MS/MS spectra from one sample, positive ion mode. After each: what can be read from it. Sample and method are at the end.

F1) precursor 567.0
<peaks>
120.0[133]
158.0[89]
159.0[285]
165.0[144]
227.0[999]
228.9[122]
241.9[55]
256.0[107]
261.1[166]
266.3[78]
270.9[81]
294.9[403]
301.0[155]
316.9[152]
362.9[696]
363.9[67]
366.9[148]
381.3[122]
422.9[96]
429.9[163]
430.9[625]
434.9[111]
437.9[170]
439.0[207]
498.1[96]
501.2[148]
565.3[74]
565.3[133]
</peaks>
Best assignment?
Reads as inorganic or metal-containing ion. Retention 10.1 min.

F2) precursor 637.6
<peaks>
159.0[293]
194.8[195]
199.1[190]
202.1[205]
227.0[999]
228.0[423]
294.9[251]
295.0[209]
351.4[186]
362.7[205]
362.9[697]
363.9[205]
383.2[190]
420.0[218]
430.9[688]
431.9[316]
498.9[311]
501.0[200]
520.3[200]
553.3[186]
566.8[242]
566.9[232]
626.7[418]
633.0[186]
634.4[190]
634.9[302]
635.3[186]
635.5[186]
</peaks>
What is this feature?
Reads as inorganic or metal-containing ion. Retention 9.8 min.

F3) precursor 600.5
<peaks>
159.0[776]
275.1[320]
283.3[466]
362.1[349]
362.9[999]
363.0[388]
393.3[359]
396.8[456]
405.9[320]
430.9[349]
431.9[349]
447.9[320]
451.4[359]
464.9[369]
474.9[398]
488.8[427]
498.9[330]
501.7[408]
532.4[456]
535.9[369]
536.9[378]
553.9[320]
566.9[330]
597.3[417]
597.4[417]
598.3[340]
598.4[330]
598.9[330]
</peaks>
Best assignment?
Reads as inorganic or metal-containing ion. Retention 10.0 min.

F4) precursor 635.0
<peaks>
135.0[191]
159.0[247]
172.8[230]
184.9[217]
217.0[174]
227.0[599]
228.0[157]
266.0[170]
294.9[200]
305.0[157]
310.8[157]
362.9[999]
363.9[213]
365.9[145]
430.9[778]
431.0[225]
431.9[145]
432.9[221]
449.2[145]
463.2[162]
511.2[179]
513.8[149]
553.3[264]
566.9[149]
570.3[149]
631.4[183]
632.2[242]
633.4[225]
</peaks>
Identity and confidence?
Reads as inorganic or metal-containing ion. Retention 9.6 min.

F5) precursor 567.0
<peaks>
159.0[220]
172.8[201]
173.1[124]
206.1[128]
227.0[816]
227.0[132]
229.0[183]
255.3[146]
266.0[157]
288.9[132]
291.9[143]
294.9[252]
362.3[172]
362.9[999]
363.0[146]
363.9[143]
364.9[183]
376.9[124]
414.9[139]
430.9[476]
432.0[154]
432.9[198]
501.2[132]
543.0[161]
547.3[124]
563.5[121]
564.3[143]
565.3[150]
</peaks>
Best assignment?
Reads as inorganic or metal-containing ion. Retention 9.3 min.

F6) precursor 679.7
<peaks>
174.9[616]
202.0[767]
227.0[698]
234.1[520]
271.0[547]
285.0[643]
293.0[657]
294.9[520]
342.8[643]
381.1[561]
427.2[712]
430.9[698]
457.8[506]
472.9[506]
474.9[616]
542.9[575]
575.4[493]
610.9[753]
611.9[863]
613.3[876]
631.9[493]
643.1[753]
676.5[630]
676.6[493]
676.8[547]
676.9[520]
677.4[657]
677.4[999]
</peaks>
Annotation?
Reads as inorganic or metal-containing ion. Retention 10.0 min.

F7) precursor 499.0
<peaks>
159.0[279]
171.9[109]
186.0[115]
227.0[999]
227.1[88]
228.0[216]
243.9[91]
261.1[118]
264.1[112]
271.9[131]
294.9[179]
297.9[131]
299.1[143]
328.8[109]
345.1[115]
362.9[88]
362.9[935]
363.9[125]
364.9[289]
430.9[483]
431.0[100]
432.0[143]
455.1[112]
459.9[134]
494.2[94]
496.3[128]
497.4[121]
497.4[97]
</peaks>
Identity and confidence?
Reads as inorganic or metal-containing ion. Retention 9.8 min.

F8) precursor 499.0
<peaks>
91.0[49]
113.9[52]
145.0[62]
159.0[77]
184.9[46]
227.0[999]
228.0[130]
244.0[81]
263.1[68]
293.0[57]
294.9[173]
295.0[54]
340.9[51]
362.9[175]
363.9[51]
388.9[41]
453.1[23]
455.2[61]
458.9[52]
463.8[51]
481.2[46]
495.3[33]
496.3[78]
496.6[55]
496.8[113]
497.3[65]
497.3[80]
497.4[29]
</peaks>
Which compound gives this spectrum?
Reads as inorganic or metal-containing ion. Retention 9.9 min.

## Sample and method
Source given for the study: Homo sapiens
Instrument: maXis
Dataset: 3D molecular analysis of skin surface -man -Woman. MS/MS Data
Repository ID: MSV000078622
